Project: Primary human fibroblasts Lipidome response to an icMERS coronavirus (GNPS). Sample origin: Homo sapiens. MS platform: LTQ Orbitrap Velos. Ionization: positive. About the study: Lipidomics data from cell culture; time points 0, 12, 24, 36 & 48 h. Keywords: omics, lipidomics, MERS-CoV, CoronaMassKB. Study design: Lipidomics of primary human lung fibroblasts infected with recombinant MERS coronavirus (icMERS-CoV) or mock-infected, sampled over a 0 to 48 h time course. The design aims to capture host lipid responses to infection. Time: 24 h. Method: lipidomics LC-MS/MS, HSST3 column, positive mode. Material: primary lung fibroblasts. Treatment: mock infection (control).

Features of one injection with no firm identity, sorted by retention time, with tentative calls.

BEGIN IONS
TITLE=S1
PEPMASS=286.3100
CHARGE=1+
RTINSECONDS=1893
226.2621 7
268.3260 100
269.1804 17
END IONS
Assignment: Tentative composition C18H40NO+. A better scan would help confirm this.

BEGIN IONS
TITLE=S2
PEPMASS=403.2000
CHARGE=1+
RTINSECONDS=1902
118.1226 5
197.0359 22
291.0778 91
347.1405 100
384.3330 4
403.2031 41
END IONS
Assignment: Tentative composition C23H32O4P+. (p = 0.60).
Ranked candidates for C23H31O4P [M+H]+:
Cc1cc2c(c(C(C)(C)C)c1)OP(=O)(O)Oc1c(cc(C)cc1C(C)(C)C)C2 (0.16)
not listed (0.84)
Peak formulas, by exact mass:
403.2031 precursor
347.1405 C19H24O4P+ (loss of C4H8)
291.0778 C15H16O4P+
197.0359 C9H10O3P+

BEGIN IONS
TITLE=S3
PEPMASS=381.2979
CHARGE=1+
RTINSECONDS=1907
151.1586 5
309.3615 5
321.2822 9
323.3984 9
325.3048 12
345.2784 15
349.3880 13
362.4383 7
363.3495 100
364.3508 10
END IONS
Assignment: Tentative composition C21H42NaO4+. A better scan would help confirm this.

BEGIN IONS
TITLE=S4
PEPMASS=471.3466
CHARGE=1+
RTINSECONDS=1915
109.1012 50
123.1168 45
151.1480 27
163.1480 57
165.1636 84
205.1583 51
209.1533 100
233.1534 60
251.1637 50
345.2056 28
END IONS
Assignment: Likely formula C30H46O4 ([M+H]+, ion C30H47O4+). (p = 0.81).
Peak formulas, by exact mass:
345.2056 C21H29O4+
251.1637 C15H23O3+
233.1534 C15H21O2+
209.1533 C13H21O2+
205.1583 C14H21O+
165.1636 C12H21+
163.1480 C12H19+
151.1480 C11H19+
123.1168 C9H15+
109.1012 C8H13+

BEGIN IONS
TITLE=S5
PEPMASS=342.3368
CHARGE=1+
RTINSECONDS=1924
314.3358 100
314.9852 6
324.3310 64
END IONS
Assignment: Tentative composition C21H44NO2+.

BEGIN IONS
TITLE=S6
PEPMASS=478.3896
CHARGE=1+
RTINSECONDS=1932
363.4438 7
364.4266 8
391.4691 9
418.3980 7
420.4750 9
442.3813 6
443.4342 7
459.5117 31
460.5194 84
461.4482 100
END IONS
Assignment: Tentative composition C29H52NO4+. A better scan would help confirm this. Much of the strong signal is not assigned to this ion.

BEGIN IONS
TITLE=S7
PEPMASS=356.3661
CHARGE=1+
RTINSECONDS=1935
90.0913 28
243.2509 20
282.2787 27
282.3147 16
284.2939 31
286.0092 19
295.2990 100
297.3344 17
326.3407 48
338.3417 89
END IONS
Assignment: By mass alone: 90.0913 C4H12NO+.

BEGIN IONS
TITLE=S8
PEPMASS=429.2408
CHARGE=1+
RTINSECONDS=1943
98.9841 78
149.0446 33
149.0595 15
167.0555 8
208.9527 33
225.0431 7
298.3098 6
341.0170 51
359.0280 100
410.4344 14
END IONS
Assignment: Likely siloxane background ion. (p = 0.95)

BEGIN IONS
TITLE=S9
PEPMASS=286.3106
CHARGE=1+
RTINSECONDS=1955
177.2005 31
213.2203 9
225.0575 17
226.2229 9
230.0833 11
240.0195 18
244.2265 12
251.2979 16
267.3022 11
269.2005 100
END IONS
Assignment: Tentative composition C18H40NO+. A better scan would help confirm this.

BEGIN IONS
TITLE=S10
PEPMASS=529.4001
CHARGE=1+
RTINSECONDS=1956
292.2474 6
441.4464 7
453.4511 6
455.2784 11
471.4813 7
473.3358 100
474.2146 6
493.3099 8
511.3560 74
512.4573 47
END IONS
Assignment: Tentative composition C32H53N2O4+. A better scan would help confirm this.

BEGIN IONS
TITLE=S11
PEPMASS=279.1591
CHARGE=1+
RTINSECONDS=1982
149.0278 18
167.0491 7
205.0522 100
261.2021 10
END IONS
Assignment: The ion is C16H23O4+. A better scan would help confirm this. Much of the strong signal is not assigned to this ion.

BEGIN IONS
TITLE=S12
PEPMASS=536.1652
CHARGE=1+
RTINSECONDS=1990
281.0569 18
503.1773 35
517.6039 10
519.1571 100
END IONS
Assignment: Likely siloxane background ion. A better scan would help confirm this. (p = 0.93)

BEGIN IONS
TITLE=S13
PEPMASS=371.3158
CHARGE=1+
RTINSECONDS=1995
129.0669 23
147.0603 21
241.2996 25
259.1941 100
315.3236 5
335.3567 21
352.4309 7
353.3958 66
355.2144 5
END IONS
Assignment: The ion is C22H43O4+. A better scan would help confirm this. Much of the strong signal is not assigned to this ion.

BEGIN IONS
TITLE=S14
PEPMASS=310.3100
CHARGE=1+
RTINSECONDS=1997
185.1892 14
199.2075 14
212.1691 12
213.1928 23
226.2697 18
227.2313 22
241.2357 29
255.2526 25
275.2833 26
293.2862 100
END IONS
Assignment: Tentative composition C20H40NO+.

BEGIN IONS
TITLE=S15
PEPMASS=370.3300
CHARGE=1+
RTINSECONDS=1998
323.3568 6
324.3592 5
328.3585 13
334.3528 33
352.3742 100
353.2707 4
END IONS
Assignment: The ion is C22H44NO3+. A better scan would help confirm this. Much of the strong signal is not assigned to this ion.

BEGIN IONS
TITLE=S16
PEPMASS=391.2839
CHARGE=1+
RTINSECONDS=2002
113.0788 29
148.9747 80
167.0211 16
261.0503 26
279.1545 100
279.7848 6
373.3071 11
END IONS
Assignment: The ion is C24H39O4+. A better scan would help confirm this. Much of the strong signal is not assigned to this ion.

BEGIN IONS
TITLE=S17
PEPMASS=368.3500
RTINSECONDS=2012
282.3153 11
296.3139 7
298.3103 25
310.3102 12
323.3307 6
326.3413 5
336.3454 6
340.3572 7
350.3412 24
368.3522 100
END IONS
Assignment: Tentative composition C23H46NO2+. A better scan would help confirm this. (p = 0.72).
Peak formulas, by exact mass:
368.3522 precursor
350.3412 C23H44NO+ (loss of H2O)
340.3572 C22H46NO+ (loss of CO)
326.3413 C21H44NO+ (loss of C2H2O)
323.3307 C22H43O+ (loss of CH3NO)
310.3102 C20H40NO+ (loss of C3H6O)
298.3103 C19H40NO+ (loss of C4H6O)
282.3153 C19H40N+ (loss of C4H6O2)

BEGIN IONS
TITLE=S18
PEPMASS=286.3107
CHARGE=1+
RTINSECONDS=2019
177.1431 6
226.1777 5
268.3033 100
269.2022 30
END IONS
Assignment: Tentative composition C18H40NO+.

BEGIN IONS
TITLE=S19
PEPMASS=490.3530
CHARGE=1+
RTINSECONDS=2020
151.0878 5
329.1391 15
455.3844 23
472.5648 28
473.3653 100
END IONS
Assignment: Tentative composition C29H48NO5+. A better scan would help confirm this. Much of the strong signal is not assigned to this ion.

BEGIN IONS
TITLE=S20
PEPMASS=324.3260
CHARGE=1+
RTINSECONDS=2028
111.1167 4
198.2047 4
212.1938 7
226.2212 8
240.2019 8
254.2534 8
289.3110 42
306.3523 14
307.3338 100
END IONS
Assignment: Tentative composition C21H42NO+. A better scan would help confirm this. Much of the strong signal is not assigned to this ion.

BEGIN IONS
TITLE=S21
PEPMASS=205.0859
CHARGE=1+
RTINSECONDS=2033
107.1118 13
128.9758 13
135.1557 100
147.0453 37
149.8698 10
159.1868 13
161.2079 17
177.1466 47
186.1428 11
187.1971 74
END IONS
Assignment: The ion is C12H13O3+. A better scan would help confirm this. Much of the strong signal is not assigned to this ion.

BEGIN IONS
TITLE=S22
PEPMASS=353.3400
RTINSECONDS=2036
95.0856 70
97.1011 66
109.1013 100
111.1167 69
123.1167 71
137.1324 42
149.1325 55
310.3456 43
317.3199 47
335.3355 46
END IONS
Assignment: Likely formula C23H44O2 ([M+H]+, ion C23H45O2+). (p = 0.87).
Peak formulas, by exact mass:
317.3199 C23H41+ (loss of 2 H2O)
149.1325 C11H17+
137.1324 C10H17+
123.1167 C9H15+
111.1167 C8H15+
109.1013 C8H13+
97.1011 C7H13+
95.0856 C7H11+

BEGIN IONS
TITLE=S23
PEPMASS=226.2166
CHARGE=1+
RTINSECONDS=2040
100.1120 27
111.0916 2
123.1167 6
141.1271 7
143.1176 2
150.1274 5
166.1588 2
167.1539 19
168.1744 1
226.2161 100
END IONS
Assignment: Tentative composition C14H28NO+. A better scan would help confirm this. (p = 0.72).
Peak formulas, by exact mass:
226.2161 precursor
168.1744 C11H22N+ (loss of C3H6O)
166.1588 C11H20N+ (loss of C3H8O)
141.1271 C9H17O+ (loss of C5H11N)
123.1167 C9H15+
100.1120 C6H14N+

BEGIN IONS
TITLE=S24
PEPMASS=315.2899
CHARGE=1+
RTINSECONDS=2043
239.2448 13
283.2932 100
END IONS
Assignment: The ion is C19H39O3+. A better scan would help confirm this. Much of the strong signal is not assigned to this ion.

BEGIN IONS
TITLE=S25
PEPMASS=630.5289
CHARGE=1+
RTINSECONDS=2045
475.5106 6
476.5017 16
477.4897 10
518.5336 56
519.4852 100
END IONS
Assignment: Likely inorganic or metal-containing ion. A better scan would help confirm this. (p = 0.78)

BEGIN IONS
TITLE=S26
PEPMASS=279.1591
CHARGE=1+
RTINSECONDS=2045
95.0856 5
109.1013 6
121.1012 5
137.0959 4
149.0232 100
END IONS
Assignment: Likely formula C16H22O4 ([M+H]+, ion C16H23O4+). Likely class: Benzene and substituted derivatives. (p = 0.94).
Ranked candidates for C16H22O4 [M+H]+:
Dibutyl phthalate, CCCCOC(=O)c1ccccc1C(=O)OCCCC (0.30)
Diisobutyl phthalate, CC(C)COC(=O)c1ccccc1C(=O)OCC(C)C (0.07)
MEHP, CCCCC(CC)COC(=O)c1ccccc1C(=O)O (0.05)
not listed (0.58)
Peak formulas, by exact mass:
149.0232 C8H5O3+
137.0959 C9H13O+
121.1012 C9H13+
109.1013 C8H13+
95.0856 C7H11+

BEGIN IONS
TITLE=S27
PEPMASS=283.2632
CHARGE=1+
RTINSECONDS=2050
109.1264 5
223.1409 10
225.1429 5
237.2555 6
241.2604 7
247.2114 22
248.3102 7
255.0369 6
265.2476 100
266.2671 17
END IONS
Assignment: Tentative composition C18H35O2+. A better scan would help confirm this.

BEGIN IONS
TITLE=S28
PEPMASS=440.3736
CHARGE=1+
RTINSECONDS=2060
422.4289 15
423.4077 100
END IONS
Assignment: Tentative composition C26H50NO4+. A better scan would help confirm this. Much of the strong signal is not assigned to this ion.

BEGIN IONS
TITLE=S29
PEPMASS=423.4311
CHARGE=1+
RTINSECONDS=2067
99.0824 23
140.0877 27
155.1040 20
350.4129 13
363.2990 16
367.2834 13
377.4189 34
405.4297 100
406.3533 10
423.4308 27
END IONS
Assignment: Tentative composition C27H55N2O+. A better scan would help confirm this. Much of the strong signal is not assigned to this ion.

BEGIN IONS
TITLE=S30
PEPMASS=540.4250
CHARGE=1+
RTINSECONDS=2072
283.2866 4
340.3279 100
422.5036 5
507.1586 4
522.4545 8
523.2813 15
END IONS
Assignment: Tentative composition C31H58NO6+. Much of the strong signal is not assigned to this ion.

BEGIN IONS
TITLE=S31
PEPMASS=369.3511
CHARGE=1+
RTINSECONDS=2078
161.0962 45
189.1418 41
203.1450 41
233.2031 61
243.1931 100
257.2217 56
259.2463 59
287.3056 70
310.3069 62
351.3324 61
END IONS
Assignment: The ion is C27H45+. A better scan would help confirm this. Much of the strong signal is not assigned to this ion.

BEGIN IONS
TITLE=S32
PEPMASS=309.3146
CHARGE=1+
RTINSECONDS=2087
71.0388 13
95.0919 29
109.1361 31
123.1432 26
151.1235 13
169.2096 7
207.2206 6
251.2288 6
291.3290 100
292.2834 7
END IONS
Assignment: The ion is C21H41O+. A better scan would help confirm this.

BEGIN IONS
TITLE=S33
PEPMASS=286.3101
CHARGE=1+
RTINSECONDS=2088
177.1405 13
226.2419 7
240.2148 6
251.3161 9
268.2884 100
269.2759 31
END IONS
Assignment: Tentative composition C18H40NO+. A better scan would help confirm this.

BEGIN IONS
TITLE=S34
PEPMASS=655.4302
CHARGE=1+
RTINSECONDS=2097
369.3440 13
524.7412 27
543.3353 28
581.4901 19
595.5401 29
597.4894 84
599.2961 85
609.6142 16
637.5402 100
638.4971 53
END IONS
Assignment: Tentative composition C38H59N2O7+. Another ion of the same compound would help confirm this. Much of the strong signal is not assigned to this ion.
